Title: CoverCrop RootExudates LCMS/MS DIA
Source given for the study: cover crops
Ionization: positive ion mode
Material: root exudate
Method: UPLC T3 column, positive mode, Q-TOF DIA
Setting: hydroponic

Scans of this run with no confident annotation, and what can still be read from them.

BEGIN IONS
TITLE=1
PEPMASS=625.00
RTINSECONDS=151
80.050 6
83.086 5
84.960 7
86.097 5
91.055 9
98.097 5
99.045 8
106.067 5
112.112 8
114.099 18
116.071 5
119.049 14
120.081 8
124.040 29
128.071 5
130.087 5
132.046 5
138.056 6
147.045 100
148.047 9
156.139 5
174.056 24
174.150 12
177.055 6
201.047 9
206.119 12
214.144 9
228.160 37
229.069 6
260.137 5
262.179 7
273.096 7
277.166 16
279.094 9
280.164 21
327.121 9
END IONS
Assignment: Likely inorganic or metal-containing ion. A better scan would help confirm this.

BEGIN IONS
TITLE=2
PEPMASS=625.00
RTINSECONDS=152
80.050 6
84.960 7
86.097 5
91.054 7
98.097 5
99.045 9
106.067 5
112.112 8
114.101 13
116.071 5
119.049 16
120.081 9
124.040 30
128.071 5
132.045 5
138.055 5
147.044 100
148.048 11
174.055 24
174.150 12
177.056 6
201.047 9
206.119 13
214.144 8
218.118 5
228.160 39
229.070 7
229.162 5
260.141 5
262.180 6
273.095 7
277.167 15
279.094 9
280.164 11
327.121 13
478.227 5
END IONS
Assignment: Likely inorganic or metal-containing ion. A better scan would help confirm this.

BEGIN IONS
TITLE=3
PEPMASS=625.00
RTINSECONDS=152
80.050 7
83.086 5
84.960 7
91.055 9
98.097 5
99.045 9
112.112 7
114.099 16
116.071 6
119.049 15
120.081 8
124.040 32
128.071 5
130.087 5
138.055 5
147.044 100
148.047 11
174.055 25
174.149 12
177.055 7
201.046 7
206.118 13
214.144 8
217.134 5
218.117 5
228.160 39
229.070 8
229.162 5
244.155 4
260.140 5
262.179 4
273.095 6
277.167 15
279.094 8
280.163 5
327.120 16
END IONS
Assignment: Likely inorganic or metal-containing ion. A better scan would help confirm this.
